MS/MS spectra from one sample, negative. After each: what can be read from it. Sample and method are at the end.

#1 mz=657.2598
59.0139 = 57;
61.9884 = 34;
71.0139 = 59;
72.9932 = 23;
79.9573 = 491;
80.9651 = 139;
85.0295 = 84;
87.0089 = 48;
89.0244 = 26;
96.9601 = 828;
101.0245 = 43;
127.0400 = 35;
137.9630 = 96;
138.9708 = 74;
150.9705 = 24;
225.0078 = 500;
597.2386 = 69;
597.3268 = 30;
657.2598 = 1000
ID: Low-mass fragments fit 85.0295 C4H5O2-, 71.0139 C3H3O2-, 59.0139 C2H3O2-. Formula candidates: C32H41N4O9S-, score 0.11. Collision energy 27.5.

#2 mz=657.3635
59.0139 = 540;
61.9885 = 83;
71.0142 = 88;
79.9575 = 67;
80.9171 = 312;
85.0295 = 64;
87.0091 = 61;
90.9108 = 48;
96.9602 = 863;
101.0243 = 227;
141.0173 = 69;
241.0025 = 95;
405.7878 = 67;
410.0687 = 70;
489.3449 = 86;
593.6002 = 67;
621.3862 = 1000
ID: Precursor loses HCl to 621.3862. Low-mass fragments fit 101.0243 C4H5O3-, 71.0142 C3H3O2-, 59.0139 C2H3O2-. Collision energy 27.5.

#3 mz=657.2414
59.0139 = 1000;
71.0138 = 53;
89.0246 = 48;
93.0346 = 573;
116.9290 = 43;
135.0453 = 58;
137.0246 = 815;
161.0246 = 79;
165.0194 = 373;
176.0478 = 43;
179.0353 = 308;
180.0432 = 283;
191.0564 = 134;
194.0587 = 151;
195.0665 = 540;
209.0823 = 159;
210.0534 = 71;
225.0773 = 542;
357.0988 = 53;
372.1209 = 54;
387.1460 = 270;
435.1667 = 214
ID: [M+CH3COO]- of C28H38O14; a weak lead is COc1cc(C=CCO)cc(OC)c1OC(CO)C(O)c1cc(OC)c(OC2OC(CO)C(O)C(O)C2O)c(OC)c1 or something close to it. Estimated probability 0.52. Collision energy 27.5.
Candidates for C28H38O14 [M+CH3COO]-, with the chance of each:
- COc1cc(C=CCO)cc(OC)c1OC(CO)C(O)c1cc(OC)c(OC2OC(CO)C(O)C(O)C2O)c(OC)c1 19%
- something else 81%

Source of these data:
Study organism: Crataegus pinnatifida
Mass spectrometer: Q Exactive
Title: Reference metabolome of Crataegus pinnatifida, several tissues, redundant spectra removed
